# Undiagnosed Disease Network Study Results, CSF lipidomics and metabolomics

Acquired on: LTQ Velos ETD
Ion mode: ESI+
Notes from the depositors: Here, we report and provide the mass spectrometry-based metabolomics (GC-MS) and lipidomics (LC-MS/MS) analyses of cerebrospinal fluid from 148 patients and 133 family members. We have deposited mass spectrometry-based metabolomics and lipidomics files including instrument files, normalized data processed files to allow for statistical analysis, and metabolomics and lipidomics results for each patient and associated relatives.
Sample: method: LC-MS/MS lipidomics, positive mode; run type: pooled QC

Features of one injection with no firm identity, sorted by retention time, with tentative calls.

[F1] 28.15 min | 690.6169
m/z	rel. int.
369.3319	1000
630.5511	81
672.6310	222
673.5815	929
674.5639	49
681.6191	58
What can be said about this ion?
Tentative composition C47H80NO2+. This scan alone may not settle the call.

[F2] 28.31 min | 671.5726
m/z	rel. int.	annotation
147.1169	54	C11H15+
161.1324	49	C12H17+
303.2294	1000	C18H32NaO2+
304.2327	116
369.3515	152
671.5735	873	C45H76NaO2+ (precursor)
Best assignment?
A weak lead: CE 18:2, C45H76O2, [M+Na]+.

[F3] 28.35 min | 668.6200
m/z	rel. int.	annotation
283.3202	57
311.3768	69
369.3987	353
370.4036	1000	C24H52NO+
371.3304	643
650.5531	121
651.6258	154
Identity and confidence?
Tentative composition C41H82NO5+.

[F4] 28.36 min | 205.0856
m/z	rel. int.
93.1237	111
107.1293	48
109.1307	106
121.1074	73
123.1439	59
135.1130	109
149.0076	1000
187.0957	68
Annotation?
Composition C12H13O3+; not identified further. This scan alone may not settle the call. Much of the strong signal is not assigned to this ion.

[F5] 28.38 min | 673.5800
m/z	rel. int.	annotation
303.2707	1000	C21H35O+
304.1992	797
305.2018	93
Identity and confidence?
Tentative composition C41H78NaO5+. Another ion of the same compound would help confirm this.

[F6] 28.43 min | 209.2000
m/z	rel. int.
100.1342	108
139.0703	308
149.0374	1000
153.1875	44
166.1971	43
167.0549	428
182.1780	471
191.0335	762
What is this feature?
Tentative composition C13H25N2+. This scan alone may not settle the call. Much of the strong signal is not assigned to this ion.

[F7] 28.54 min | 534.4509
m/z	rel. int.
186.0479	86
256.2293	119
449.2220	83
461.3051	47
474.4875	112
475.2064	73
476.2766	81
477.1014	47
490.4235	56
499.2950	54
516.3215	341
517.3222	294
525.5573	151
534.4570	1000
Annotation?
Tentative composition C33H60NO4+. This scan alone may not settle the call.

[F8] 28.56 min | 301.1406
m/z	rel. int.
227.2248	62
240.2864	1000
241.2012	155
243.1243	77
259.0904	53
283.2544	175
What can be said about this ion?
Composition C16H22NaO4+; not identified further. Another ion of the same compound would help confirm this.

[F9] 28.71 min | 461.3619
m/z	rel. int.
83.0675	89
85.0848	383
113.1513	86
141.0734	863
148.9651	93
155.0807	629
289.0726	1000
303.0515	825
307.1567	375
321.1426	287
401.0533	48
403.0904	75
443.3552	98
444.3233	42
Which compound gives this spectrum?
Tentative composition C29H49O4+. Another ion of the same compound would help confirm this. Much of the strong signal is not assigned to this ion.

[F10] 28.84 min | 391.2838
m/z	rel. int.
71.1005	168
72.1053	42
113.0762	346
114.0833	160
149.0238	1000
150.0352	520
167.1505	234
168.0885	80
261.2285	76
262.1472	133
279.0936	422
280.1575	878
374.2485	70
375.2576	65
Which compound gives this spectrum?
Ion C24H39O4+, likely [M+H]+ of C24H38O4; structure open. Much of the strong signal is not assigned to this ion.

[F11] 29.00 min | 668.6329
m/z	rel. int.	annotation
283.2359	121
342.6597	49
369.3412	1000
416.1526	46
583.9640	70
609.2448	56
610.5920	69	C42H76NO+ loss of C3H6O
633.6035	55
650.4618	182
651.5087	234
659.7858	195
What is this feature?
Tentative composition C45H82NO2+.

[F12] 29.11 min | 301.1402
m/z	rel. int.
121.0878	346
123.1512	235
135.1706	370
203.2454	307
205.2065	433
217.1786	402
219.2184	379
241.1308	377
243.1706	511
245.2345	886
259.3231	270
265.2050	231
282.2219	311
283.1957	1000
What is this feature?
Composition C16H22NaO4+; not identified further. Another ion of the same compound would help confirm this.

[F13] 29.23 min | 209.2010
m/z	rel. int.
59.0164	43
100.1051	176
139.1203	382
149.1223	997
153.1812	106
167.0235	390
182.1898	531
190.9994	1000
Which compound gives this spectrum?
Composition C13H25N2+; not identified further. This scan alone may not settle the call. Much of the strong signal is not assigned to this ion.

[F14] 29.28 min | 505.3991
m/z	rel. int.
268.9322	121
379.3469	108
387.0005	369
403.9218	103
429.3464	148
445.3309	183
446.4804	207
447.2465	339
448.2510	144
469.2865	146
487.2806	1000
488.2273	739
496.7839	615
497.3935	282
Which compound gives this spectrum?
Tentative composition C30H53N2O4+. This scan alone may not settle the call. Much of the strong signal is not assigned to this ion.

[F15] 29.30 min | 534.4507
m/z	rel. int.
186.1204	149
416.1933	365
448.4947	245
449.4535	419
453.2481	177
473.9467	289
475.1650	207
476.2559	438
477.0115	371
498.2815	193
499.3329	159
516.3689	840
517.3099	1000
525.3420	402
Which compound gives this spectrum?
Tentative composition C33H60NO4+. This scan alone may not settle the call.

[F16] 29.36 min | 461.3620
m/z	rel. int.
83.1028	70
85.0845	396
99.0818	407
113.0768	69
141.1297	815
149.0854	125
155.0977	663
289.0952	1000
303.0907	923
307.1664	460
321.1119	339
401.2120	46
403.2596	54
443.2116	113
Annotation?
Tentative composition C29H49O4+. Another ion of the same compound would help confirm this. Much of the strong signal is not assigned to this ion.

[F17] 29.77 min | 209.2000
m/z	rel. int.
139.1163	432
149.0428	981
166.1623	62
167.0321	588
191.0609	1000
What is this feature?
Reads as siloxane background ion. This scan alone may not settle the call.

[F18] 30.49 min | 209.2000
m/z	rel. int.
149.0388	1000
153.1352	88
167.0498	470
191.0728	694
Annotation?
Reads as siloxane background ion. This scan alone may not settle the call.

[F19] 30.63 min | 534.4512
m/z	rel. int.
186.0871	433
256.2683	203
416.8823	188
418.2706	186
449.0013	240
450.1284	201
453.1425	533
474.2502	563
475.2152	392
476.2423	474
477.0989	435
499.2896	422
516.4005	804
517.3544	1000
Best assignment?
Tentative composition C33H60NO4+. This scan alone may not settle the call. Much of the strong signal is not assigned to this ion.

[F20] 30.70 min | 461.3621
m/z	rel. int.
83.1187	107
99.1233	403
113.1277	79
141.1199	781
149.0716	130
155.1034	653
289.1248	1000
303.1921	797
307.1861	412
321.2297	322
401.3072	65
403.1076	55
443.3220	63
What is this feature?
Tentative composition C29H49O4+. Another ion of the same compound would help confirm this. Much of the strong signal is not assigned to this ion.

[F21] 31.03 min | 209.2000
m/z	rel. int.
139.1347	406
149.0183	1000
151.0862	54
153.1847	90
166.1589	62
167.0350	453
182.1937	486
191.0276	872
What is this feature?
Reads as siloxane background ion. This scan alone may not settle the call.

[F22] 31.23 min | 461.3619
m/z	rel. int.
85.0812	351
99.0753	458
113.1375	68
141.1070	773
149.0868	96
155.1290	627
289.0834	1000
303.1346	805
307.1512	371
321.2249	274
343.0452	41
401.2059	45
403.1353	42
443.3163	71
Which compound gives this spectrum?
Tentative composition C29H49O4+. Another ion of the same compound would help confirm this. Much of the strong signal is not assigned to this ion.

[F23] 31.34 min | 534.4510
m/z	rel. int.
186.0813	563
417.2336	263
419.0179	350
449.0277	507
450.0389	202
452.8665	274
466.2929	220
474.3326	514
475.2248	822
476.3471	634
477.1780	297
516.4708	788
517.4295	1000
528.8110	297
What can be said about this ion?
Tentative composition C33H60NO4+.

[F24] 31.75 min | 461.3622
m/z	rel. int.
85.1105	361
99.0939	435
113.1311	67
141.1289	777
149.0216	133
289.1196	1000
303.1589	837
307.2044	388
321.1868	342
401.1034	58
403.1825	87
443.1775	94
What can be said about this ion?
Tentative composition C29H49O4+. Another ion of the same compound would help confirm this. Much of the strong signal is not assigned to this ion.

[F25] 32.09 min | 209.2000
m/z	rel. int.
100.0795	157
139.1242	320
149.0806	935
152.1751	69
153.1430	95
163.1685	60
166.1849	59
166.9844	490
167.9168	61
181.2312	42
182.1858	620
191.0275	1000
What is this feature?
Tentative composition C13H25N2+. This scan alone may not settle the call. Much of the strong signal is not assigned to this ion.

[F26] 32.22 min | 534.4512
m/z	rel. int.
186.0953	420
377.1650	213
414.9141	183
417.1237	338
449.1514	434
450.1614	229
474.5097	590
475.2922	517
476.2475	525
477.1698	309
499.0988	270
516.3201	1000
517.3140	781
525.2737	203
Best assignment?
Tentative composition C33H60NO4+. This scan alone may not settle the call. Much of the strong signal is not assigned to this ion.

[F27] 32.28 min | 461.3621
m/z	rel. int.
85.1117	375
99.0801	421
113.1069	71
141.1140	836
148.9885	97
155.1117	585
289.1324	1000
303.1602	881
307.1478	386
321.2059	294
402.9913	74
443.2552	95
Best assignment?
Tentative composition C29H49O4+. Another ion of the same compound would help confirm this. Much of the strong signal is not assigned to this ion.

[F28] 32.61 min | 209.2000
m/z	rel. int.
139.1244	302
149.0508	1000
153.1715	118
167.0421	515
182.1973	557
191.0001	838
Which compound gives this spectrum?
Reads as siloxane background ion. This scan alone may not settle the call.

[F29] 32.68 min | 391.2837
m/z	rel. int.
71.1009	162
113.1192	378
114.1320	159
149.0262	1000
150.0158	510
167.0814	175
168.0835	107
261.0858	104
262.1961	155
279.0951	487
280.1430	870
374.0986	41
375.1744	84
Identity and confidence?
Tentative composition C24H39O4+. Much of the strong signal is not assigned to this ion.
